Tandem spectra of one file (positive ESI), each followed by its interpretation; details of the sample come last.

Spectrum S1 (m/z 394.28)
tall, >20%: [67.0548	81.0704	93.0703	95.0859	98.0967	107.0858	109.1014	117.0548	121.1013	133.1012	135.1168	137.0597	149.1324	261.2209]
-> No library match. Formula: undetermined. Fragments with one fitting formula: 149.1324 C11H17+, 117.0548 C5H9O3+, 109.1014 C8H13+, 107.0858 C8H11+, 98.0967 C6H12N+, 95.0859 C7H11+, 93.0703 C7H9+, 81.0704 C6H9+, 67.0548 C5H7+. RT 7.1 min.

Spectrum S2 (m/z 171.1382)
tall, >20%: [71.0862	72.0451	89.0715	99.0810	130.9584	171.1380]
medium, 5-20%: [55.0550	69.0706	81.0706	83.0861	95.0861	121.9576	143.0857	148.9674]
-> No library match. Formula: undetermined. Fragments with one fitting formula: 99.0810 C6H11O+, 95.0861 C7H11+, 83.0861 C6H11+, 81.0706 C6H9+, 71.0862 C5H11+, 69.0706 C5H9+, 55.0550 C4H7+. RT 6.3 min.

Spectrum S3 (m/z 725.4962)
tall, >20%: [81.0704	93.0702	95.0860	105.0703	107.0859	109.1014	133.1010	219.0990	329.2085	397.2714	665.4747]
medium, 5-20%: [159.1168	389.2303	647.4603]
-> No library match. Formula: undetermined. Fragments with one fitting formula: 159.1168 C12H15+, 109.1014 C8H13+, 107.0859 C8H11+, 105.0703 C8H9+, 95.0860 C7H11+, 93.0702 C7H9+, 81.0704 C6H9+. RT 7.7 min.

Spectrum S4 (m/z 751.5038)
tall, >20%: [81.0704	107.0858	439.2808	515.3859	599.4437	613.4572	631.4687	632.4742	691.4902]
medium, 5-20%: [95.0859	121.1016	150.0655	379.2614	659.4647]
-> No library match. Formula: undetermined. Fragments with one fitting formula: 107.0858 C8H11+, 95.0859 C7H11+, 81.0704 C6H9+. RT 7.7 min.

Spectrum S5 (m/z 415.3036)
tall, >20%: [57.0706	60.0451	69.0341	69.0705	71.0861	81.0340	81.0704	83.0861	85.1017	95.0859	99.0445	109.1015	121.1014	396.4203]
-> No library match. Formula: undetermined. Fragments with one fitting formula: 109.1015 C8H13+, 99.0445 C5H7O2+, 95.0859 C7H11+, 85.1017 C6H13+, 83.0861 C6H11+, 81.0704 C6H9+, 81.0340 C5H5O+, 71.0861 C5H11+, 69.0705 C5H9+, 69.0341 C4H5O+, 60.0451 C2H6NO+, 57.0706 C4H9+. RT 7.2 min.

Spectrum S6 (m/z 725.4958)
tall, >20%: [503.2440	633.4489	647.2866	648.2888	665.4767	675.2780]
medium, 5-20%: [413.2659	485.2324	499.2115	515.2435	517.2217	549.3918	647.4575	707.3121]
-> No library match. Formula: undetermined. RT 7.3 min.

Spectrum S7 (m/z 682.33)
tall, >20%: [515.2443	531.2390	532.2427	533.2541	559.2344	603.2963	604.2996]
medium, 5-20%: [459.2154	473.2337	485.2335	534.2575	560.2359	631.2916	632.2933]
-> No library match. Formula: undetermined. RT 7.7 min.

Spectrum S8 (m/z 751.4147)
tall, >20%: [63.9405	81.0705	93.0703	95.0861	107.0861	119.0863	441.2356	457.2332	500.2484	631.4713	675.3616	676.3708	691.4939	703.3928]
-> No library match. Formula: undetermined. Fragments with one fitting formula: 119.0863 C9H11+, 107.0861 C8H11+, 95.0861 C7H11+, 93.0703 C7H9+, 81.0705 C6H9+. RT 6.9 min.

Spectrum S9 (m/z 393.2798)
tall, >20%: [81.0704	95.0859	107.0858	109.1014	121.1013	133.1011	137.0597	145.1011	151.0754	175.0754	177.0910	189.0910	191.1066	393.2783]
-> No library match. Formula: undetermined. Fragments with one fitting formula: 145.1011 C11H13+, 109.1014 C8H13+, 107.0858 C8H11+, 95.0859 C7H11+, 81.0704 C6H9+. RT 5.8 min.

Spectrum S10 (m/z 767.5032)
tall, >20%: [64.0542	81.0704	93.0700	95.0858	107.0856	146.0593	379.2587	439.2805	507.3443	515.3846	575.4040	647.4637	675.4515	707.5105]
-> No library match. Formula: undetermined. Fragments with one fitting formula: 107.0856 C8H11+, 95.0858 C7H11+, 93.0700 C7H9+, 81.0704 C6H9+. RT 7.7 min.

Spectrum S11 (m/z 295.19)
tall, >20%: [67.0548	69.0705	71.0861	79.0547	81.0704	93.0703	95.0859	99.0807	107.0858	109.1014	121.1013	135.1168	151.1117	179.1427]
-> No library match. Formula: undetermined. Fragments with one fitting formula: 109.1014 C8H13+, 107.0858 C8H11+, 99.0807 C6H11O+, 95.0859 C7H11+, 93.0703 C7H9+, 81.0704 C6H9+, 79.0547 C6H7+, 71.0861 C5H11+, 69.0705 C5H9+, 67.0548 C5H7+. RT 5.9 min.

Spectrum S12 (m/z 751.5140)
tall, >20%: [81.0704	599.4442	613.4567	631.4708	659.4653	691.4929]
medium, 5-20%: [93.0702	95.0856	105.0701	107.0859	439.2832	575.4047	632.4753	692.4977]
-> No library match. Formula: undetermined. Fragments with one fitting formula: 107.0859 C8H11+, 105.0701 C8H9+, 95.0856 C7H11+, 93.0702 C7H9+, 81.0704 C6H9+. RT 7.7 min.

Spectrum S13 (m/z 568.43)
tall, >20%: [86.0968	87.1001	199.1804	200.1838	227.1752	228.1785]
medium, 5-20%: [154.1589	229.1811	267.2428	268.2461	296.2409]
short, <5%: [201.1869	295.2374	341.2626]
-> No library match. Formula: undetermined. Fragments with one fitting formula: 154.1589 C10H20N+, 86.0968 C5H12N+. Commonly read as 86.0968 (leucine or isoleucine immonium), though other structures fit. RT 5.7 min.

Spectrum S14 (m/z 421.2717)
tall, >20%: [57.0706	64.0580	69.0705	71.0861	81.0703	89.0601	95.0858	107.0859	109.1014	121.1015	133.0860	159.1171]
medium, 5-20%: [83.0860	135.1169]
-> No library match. Formula: undetermined. Fragments with one fitting formula: 159.1171 C12H15+, 109.1014 C8H13+, 107.0859 C8H11+, 95.0858 C7H11+, 89.0601 C4H9O2+, 83.0860 C6H11+, 81.0703 C6H9+, 71.0861 C5H11+, 69.0705 C5H9+, 57.0706 C4H9+. Commonly read as 89.0601 (polyethylene glycol unit), though other structures fit. RT 7.2 min.

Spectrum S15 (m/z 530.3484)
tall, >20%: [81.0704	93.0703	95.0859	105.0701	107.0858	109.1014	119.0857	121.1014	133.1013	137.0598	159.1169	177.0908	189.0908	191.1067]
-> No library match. Formula: undetermined. Fragments with one fitting formula: 159.1169 C12H15+, 119.0857 C9H11+, 109.1014 C8H13+, 107.0858 C8H11+, 105.0701 C8H9+, 95.0859 C7H11+, 93.0703 C7H9+, 81.0704 C6H9+. RT 7.1 min.

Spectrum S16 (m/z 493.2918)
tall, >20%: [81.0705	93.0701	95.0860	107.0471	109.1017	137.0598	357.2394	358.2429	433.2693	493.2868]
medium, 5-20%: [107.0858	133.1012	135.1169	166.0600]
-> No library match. Formula: undetermined. Fragments with one fitting formula: 109.1017 C8H13+, 107.0858 C8H11+, 95.0860 C7H11+, 93.0701 C7H9+, 81.0705 C6H9+. RT 6.4 min.

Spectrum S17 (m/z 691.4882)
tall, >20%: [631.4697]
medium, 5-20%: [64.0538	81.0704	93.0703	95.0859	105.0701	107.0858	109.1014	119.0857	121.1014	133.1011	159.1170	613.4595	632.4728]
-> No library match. Formula: undetermined. Fragments with one fitting formula: 159.1170 C12H15+, 119.0857 C9H11+, 109.1014 C8H13+, 107.0858 C8H11+, 105.0701 C8H9+, 95.0859 C7H11+, 93.0703 C7H9+, 81.0704 C6H9+. RT 7.8 min.

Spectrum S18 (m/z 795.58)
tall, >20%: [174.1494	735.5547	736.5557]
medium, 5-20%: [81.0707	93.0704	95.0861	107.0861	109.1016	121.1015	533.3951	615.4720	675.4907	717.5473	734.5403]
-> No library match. Formula: undetermined. Fragments with one fitting formula: 174.1494 C9H20NO2+, 109.1016 C8H13+, 107.0861 C8H11+, 95.0861 C7H11+, 93.0704 C7H9+, 81.0707 C6H9+. RT 7.5 min.

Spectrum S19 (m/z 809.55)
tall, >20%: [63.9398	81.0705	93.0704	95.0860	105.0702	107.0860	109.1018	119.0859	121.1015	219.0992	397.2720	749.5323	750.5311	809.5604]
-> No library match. Formula: undetermined. Fragments with one fitting formula: 119.0859 C9H11+, 109.1018 C8H13+, 107.0860 C8H11+, 105.0702 C8H9+, 95.0860 C7H11+, 93.0704 C7H9+, 81.0705 C6H9+. RT 7.6 min.

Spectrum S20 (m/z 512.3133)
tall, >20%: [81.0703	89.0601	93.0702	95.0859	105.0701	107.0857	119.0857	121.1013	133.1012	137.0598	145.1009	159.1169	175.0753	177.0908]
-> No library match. Formula: undetermined. Fragments with one fitting formula: 159.1169 C12H15+, 145.1009 C11H13+, 119.0857 C9H11+, 107.0857 C8H11+, 105.0701 C8H9+, 95.0859 C7H11+, 93.0702 C7H9+, 89.0601 C4H9O2+, 81.0703 C6H9+. Commonly read as 89.0601 (polyethylene glycol unit), though other structures fit. RT 7.1 min.

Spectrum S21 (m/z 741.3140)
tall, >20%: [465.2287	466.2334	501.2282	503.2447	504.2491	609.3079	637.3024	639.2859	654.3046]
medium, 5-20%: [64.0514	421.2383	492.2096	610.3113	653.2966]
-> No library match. Formula: undetermined. RT 7.4 min.

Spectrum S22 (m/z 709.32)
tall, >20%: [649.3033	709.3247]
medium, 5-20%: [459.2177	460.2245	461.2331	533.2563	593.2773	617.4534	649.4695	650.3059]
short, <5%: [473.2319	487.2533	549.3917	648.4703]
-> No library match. Formula: undetermined. RT 7.6 min.

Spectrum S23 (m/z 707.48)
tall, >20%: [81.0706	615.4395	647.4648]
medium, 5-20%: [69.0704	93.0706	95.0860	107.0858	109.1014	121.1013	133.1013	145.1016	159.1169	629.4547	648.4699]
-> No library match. Formula: undetermined. Fragments with one fitting formula: 159.1169 C12H15+, 145.1016 C11H13+, 109.1014 C8H13+, 107.0858 C8H11+, 95.0860 C7H11+, 93.0706 C7H9+, 81.0706 C6H9+, 69.0704 C5H9+. RT 7.7 min.

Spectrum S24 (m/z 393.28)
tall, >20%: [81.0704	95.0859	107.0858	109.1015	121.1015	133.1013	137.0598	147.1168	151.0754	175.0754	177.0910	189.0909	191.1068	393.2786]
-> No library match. Formula: undetermined. Fragments with one fitting formula: 109.1015 C8H13+, 107.0858 C8H11+, 95.0859 C7H11+, 81.0704 C6H9+. RT 7.1 min.

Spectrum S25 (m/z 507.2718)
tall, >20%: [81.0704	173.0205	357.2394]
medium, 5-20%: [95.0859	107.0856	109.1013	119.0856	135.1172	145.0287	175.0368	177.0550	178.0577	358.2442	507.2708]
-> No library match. Formula: undetermined. Fragments with one fitting formula: 119.0856 C9H11+, 109.1013 C8H13+, 107.0856 C8H11+, 95.0859 C7H11+, 81.0704 C6H9+. RT 6.5 min.

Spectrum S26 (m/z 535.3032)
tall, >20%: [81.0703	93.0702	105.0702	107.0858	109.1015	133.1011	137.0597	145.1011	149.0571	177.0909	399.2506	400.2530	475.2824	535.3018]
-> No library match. Formula: undetermined. Fragments with one fitting formula: 145.1011 C11H13+, 109.1015 C8H13+, 107.0858 C8H11+, 105.0702 C8H9+, 93.0702 C7H9+, 81.0703 C6H9+. RT 7.1 min.

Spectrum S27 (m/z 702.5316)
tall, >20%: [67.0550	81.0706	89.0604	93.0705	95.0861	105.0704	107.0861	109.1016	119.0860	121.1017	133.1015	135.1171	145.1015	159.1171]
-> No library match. Formula: undetermined. Fragments with one fitting formula: 159.1171 C12H15+, 145.1015 C11H13+, 119.0860 C9H11+, 109.1016 C8H13+, 107.0861 C8H11+, 105.0704 C8H9+, 95.0861 C7H11+, 93.0705 C7H9+, 89.0604 C4H9O2+, 81.0706 C6H9+, 67.0550 C5H7+. Commonly read as 89.0604 (polyethylene glycol unit), though other structures fit. RT 7.8 min.

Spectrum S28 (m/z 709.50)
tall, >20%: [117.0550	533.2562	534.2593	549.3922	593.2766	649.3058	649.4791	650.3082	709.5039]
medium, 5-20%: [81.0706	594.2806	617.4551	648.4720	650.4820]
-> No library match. Formula: undetermined. Fragments with one fitting formula: 117.0550 C5H9O3+, 81.0706 C6H9+. RT 7.6 min.

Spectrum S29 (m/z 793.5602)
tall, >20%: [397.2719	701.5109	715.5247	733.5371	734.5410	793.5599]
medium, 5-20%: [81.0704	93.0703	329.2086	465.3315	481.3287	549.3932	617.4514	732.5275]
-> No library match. Formula: undetermined. Fragments with one fitting formula: 93.0703 C7H9+, 81.0704 C6H9+. RT 7.3 min.

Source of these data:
Organism: Euphorbiaceae
Acquired on: Q-Exactive Plus
Preparation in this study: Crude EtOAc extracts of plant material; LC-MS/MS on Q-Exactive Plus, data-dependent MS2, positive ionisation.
Setting: New Caledonia
Method: Q-Exactive Plus, ddMS2, positive mode
Material: plant crude extract
Extract: ethyl acetate
Data set: New Caledonian Euphorbiaceae part2
Accession: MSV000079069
